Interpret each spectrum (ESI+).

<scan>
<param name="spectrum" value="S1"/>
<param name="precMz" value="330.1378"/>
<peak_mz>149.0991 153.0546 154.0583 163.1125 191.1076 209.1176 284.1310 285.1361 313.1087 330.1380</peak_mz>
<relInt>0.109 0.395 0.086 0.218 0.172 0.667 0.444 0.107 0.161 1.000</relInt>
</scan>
C15H24NO5S+; most likely C15H23NO5S as [M+H]+. No structure assigned. Class: Carboxylic acids and derivatives. (p = 0.83). It comes off at 3.7 min.
Peaks: 330.1380 = precursor; 313.1087 = C15H21O5S+; 284.1310 = C14H22NO3S+; 209.1176 = C12H17O3+; 191.1076 = C12H15O2+; 163.1125 = C11H15O+; 153.0546 = C8H9O3+; 149.0991 = C7H17OS+

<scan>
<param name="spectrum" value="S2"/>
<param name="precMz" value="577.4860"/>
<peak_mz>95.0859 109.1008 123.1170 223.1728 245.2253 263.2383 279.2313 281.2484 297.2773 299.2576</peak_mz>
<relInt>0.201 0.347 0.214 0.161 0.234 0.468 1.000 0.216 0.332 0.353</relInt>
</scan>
Ion formula probably C36H65O5+. It comes off at 11.6 min.
Peaks: 299.2576 = C18H35O3+; 297.2773 = C19H37O2+; 281.2484 = C18H33O2+; 279.2313 = C18H31O2+; 263.2383 = C18H31O+; 245.2253 = C18H29+; 123.1170 = C9H15+; 109.1008 = C8H13+; 95.0859 = C7H11+

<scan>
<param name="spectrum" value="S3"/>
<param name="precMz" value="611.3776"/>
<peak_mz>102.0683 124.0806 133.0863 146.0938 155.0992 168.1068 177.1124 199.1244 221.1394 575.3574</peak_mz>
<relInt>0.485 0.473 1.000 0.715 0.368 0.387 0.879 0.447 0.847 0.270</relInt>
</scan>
Losses from the precursor: 2 H2O to 575.3574. It comes off at 4.9 min.

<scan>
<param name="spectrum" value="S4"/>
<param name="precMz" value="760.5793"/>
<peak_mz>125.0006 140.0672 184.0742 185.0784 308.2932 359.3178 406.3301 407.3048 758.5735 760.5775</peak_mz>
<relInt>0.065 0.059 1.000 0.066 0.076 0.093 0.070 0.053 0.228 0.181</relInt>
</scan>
C42H83NO8P+; most likely C42H82NO8P as [M+H]+. No structure assigned. Class: Glycerophospholipids. A better scan would help confirm this. (p = 0.81). It comes off at 10.2 min.
Peaks: 406.3301 = C25H44NO3+; 359.3178 = C21H43O4+; 308.2932 = C20H38NO+; 184.0742 = C5H15NO4P+; 125.0006 = C2H6O4P+

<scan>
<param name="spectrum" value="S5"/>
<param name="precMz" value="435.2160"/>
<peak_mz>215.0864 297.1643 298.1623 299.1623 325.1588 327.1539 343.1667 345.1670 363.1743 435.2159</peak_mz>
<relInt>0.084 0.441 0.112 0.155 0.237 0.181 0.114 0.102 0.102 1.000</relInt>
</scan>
Ranked ion formulas (unconfirmed): C19H35N2O7S+ (score 0.12, explains 96%). It comes off at 6.5 min.

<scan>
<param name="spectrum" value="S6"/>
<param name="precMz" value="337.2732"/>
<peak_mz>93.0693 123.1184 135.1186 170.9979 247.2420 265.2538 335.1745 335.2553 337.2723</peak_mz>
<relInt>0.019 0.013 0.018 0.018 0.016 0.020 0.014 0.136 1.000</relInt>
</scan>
Composition C21H37O3+; not identified further. A better scan would help confirm this. It comes off at 9.5 min.

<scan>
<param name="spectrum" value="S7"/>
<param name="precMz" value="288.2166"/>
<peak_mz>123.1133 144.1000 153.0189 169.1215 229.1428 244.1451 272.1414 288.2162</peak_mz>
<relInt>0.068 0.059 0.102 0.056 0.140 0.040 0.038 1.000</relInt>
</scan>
Ion formula probably C15H30NO4+. It comes off at 4.4 min.

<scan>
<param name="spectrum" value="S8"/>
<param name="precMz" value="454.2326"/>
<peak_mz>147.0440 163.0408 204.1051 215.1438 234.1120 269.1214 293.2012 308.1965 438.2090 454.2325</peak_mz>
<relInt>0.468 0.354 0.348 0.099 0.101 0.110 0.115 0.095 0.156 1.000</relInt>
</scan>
C25H32N3O5+; most likely C25H31N3O5 as [M+H]+. No structure assigned. (p = 0.80). It comes off at 3.6 min.
Peaks: 308.1965 = C16H26N3O3+; 293.2012 = C20H25N2+; 234.1120 = C13H16NO3+; 215.1438 = C15H19O+; 163.0408 = C9H7O3+; 147.0440 = C9H7O2+

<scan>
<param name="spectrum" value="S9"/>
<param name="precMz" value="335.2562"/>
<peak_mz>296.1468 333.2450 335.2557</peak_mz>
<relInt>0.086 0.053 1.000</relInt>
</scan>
Ion formula probably C21H35O3+. Possibly formed in the source. It comes off at 11.6 min.

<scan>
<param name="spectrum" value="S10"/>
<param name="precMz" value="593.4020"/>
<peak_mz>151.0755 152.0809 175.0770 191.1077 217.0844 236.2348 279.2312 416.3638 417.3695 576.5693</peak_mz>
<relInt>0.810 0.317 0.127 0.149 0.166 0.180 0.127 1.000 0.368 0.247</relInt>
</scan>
Ion formula probably C34H57O8+. Another ion of the same compound would help confirm this. (p = 0.53). It comes off at 10.8 min.
Peaks: 279.2312 = C18H31O2+; 217.0844 = C13H13O3+; 191.1077 = C12H15O2+; 175.0770 = C11H11O2+; 151.0755 = C9H11O2+

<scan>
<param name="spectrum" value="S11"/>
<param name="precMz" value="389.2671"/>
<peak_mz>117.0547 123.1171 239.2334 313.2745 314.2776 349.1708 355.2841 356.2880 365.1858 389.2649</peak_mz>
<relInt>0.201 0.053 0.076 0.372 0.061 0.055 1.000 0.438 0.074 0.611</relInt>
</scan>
By mass alone: 123.1171 C9H15+, 117.0547 C5H9O3+. It comes off at 10.2 min.

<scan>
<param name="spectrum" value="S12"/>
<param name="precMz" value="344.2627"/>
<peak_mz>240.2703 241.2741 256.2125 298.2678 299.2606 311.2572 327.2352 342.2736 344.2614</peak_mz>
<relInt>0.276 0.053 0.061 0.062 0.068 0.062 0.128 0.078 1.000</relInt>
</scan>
Losses from the precursor: NH3 to 327.2352. Ranked ion formulas (unconfirmed): C19H38NO2S+ (score 0.11, explains 47%). It comes off at 8.3 min.

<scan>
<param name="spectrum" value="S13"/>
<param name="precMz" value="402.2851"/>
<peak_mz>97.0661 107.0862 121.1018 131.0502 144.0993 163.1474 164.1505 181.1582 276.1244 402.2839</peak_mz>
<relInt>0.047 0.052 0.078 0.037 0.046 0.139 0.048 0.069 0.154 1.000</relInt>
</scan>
By mass alone: 121.1018 C9H13+, 107.0862 C8H11+, 97.0661 C6H9O+. It comes off at 4.4 min.

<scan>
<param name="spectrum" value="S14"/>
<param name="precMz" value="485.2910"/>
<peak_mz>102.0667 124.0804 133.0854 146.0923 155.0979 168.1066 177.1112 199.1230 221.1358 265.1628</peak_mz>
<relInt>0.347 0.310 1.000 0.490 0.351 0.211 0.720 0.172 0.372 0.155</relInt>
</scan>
Ion formula probably C27H42NaO6+. Another ion of the same compound would help confirm this. It comes off at 4.8 min.

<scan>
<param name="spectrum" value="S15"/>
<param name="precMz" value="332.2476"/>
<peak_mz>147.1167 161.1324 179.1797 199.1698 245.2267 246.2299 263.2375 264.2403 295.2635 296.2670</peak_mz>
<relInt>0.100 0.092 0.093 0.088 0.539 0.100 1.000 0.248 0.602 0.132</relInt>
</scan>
No confident match or formula. It comes off at 9.0 min.

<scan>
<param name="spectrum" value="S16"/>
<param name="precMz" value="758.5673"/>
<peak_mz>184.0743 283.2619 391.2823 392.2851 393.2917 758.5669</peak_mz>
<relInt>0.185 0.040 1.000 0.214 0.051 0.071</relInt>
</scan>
A weak lead: PC 34:2, C42H80NO8P, [M+H]+. (p = 0.52). It comes off at 9.7 min.
Peaks: 758.5669 = precursor; 391.2823 = C24H39O4+; 283.2619 = C18H35O2+; 184.0743 = C5H15NO4P+

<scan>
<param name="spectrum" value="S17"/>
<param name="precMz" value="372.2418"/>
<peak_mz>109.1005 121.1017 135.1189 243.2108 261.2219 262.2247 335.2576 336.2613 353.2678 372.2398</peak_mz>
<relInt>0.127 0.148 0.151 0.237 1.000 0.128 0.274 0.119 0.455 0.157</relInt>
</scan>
By mass alone: 121.1017 C9H13+. It comes off at 8.0 min.

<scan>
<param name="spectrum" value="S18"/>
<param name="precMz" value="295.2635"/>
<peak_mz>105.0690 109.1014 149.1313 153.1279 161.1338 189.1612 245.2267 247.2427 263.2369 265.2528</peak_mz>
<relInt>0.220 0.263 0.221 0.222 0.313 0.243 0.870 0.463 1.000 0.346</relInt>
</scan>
Composition C19H35O2+; not identified further. Class: Fatty Acyls. (p = 1.00). It comes off at 10.1 min.
Peaks: 265.2528 = C18H33O+; 263.2369 = C18H31O+; 247.2427 = C18H31+; 245.2267 = C18H29+; 161.1338 = C12H17+; 153.1279 = C10H17O+; 149.1313 = C11H17+; 109.1014 = C8H13+; 105.0690 = C8H9+

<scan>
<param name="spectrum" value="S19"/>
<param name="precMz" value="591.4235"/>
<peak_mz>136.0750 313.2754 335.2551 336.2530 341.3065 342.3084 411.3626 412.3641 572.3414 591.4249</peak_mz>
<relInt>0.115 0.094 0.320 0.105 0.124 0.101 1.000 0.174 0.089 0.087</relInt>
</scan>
Losses from the precursor: C6H12O6 to 411.3626. It comes off at 9.2 min.

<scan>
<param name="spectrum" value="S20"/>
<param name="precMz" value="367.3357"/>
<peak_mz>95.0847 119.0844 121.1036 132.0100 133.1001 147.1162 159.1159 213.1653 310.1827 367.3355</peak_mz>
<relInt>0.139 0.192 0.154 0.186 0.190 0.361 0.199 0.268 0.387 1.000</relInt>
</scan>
Composition C27H43+; not identified further. Class: Steroids and steroid derivatives. (p = 1.00). It comes off at 5.3 min.
Candidates for C27H46O2 [M+H-2H2O]+, with the chance of each: 25-Hydroxycholesterol, CC(CCCC(C)(C)O)C1CCC2C3CC=C4CC(O)CCC4(C)C3CCC12C (0.12); 7alpha-Hydroxycholesterol, CC(C)CCCC(C)C1CCC2C3C(O)C=C4CC(O)CCC4(C)C3CCC12C (0.04); cholest-5-ene-3beta,24-diol, CC(C)C(O)CCC(C)C1CCC2C3CC=C4CC(O)CCC4(C)C3CCC12C (0.03); 26-hydroxycholesterol, CC(CO)CCCC(C)C1CCC2C3CC=C4CC(O)CCC4(C)C3CCC12C (0.03); none of these (0.78)
Peaks: 367.3355 = precursor; 213.1653 = C16H21+; 159.1159 = C12H15+; 147.1162 = C11H15+; 133.1001 = C10H13+; 119.0844 = C9H11+; 95.0847 = C7H11+

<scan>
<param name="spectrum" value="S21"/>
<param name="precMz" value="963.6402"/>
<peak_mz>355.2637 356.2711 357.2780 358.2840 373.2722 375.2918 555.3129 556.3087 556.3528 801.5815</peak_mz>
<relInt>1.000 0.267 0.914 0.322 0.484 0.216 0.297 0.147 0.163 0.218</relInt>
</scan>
Losses from the precursor: C6H10O5 to 801.5815. It comes off at 5.2 min.

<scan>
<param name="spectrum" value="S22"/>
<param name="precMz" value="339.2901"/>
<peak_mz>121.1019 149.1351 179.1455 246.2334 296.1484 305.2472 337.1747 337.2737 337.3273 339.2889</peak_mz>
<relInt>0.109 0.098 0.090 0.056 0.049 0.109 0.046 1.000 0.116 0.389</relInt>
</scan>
Ranked ion formulas (unconfirmed): C21H39O3+ (score 0.69, explains 54%). Under C21H39O3+: peaks explained: 305.2472 C20H33O2+, 121.1019 C9H13+. It comes off at 10.9 min.

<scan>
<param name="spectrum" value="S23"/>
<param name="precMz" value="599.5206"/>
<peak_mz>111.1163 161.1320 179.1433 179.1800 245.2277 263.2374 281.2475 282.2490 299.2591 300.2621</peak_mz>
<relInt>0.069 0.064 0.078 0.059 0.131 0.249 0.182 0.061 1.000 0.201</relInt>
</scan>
By mass alone: 111.1163 C8H15+. It comes off at 11.4 min.

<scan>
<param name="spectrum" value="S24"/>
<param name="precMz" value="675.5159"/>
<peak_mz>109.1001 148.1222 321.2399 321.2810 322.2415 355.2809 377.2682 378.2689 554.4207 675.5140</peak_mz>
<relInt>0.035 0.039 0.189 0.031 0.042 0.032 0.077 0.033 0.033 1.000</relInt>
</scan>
Ion formula probably C39H72NaO7+. (p = 0.50). It comes off at 11.1 min.
Peaks: 675.5140 = precursor; 355.2809 = C19H40NaO4+; 321.2810 = C21H37O2+; 321.2399 = C18H34NaO3+

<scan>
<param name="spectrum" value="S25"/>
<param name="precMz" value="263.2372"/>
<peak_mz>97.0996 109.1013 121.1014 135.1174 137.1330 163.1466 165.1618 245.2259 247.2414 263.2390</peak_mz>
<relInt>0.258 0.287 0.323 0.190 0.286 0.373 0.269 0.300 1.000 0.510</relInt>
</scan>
Composition C18H31O+; not identified further. It comes off at 10.1 min.

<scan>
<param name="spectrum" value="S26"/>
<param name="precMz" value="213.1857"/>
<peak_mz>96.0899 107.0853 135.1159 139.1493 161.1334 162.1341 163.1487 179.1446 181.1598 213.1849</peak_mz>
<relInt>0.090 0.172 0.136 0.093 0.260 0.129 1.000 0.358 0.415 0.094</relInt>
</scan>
A weak lead: FA 12:1 methyl ester, C13H24O2, [M+H]+. (p = 0.61). It comes off at 8.9 min.
Peaks: 213.1849 = precursor; 181.1598 = C12H21O+; 179.1446 = C12H19O+; 163.1487 = C12H19+; 161.1334 = C12H17+; 139.1493 = C10H19+; 135.1159 = C10H15+; 107.0853 = C8H11+

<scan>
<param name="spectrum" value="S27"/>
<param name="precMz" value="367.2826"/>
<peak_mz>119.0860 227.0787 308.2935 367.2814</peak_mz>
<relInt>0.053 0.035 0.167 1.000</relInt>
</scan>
Ion formula probably C20H40NaO4+. Another ion of the same compound would help confirm this. It comes off at 9.7 min.

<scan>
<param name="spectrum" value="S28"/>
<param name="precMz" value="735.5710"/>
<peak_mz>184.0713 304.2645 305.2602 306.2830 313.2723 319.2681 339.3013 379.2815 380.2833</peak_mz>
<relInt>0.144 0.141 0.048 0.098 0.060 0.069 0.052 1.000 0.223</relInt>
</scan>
Ion formula probably C42H80NaO8+. (p = 0.79). It comes off at 10.8 min.
Peaks: 313.2723 = C19H37O3+

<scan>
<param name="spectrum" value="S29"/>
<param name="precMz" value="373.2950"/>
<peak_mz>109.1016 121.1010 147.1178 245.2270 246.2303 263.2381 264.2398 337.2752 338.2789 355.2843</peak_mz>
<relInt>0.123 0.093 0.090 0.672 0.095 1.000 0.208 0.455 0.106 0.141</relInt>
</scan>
C21H41O5+; most likely C21H40O5 as [M+H]+. No structure assigned. (p = 0.94). It comes off at 6.6 min.
Peaks: 355.2843 = C21H39O4+; 337.2752 = C21H37O3+; 263.2381 = C18H31O+; 245.2270 = C18H29+; 147.1178 = C11H15+; 121.1010 = C9H13+; 109.1016 = C8H13+

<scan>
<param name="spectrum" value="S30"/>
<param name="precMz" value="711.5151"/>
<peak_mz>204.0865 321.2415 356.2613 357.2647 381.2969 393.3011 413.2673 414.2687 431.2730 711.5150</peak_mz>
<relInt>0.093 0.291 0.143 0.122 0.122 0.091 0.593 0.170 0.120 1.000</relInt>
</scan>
C42H72NaO7+; most likely C42H72O7 as [M+Na]+. No structure assigned. Another ion of the same compound would help confirm this. (p = 0.75). It comes off at 10.3 min.
Peaks: 711.5150 = precursor; 381.2969 = C21H42NaO4+

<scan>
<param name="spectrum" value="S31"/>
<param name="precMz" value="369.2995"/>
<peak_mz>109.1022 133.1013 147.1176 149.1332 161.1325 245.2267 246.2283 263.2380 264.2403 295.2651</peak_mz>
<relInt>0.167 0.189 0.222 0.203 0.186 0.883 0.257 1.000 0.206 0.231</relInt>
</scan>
Tentatively 12-butanoyloxyoctadec-9-enoic acid, CCCCCCC(CC=CCCCCCCCC(=O)O)OC(=O)CCC or a related isomer (C22H40O4, [M+H]+). (p = 0.51). It comes off at 10.6 min.
Candidates for C22H40O4 [M+H]+, with the chance of each: 12-butanoyloxyoctadec-9-enoic acid, CCCCCCC(CC=CCCCCCCCC(=O)O)OC(=O)CCC (0.11); ethyl (Z)-12-acetyloxyoctadec-9-enoate, CCCCCCC(CC=CCCCCCCCC(=O)OCC)OC(C)=O (0.11); none of these (0.78)
Peaks: 295.2651 = C19H35O2+; 263.2380 = C18H31O+; 161.1325 = C12H17+; 149.1332 = C11H17+; 147.1176 = C11H15+; 133.1013 = C10H13+; 109.1022 = C8H13+

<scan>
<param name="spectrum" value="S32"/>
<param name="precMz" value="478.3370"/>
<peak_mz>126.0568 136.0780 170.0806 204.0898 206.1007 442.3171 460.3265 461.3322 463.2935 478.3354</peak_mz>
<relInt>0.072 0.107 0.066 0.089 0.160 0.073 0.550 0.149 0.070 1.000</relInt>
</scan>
C24H48NO8+; most likely C24H47NO8 as [M+H]+. No structure assigned. It comes off at 5.3 min.

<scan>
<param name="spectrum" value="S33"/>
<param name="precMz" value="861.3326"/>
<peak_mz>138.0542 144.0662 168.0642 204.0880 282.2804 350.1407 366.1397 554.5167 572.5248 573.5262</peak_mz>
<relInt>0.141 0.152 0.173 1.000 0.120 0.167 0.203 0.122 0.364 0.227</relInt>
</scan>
C34H57N2O23+; most likely C34H56N2O23 as [M+H]+. No structure assigned. Class: Organooxygen compounds. (p = 0.80). It comes off at 9.4 min.
Peaks: 366.1397 = C14H24NO10+; 350.1407 = C21H20NO4+; 282.2804 = C18H36NO+; 204.0880 = C8H14NO5+; 144.0662 = C6H10NO3+; 138.0542 = C7H8NO2+

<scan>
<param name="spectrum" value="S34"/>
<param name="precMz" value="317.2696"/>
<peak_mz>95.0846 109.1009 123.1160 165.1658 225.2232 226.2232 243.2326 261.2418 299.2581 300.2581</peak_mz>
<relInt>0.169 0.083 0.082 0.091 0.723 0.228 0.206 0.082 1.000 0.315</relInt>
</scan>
Likely the lipid MG 15:0 (C18H36O4, [M+H]+). (p = 0.80). It comes off at 8.7 min.
Peaks: 299.2581 = C18H35O3+; 261.2418 = C15H33O3+; 243.2326 = C15H31O2+; 225.2232 = C15H29O+; 123.1160 = C9H15+; 109.1009 = C8H13+; 95.0846 = C7H11+

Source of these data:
Organism: Homo sapiens
Mass spectrometer: maXis
Study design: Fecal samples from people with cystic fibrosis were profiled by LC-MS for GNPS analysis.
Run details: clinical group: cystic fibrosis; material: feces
Data set: CF Fecal study
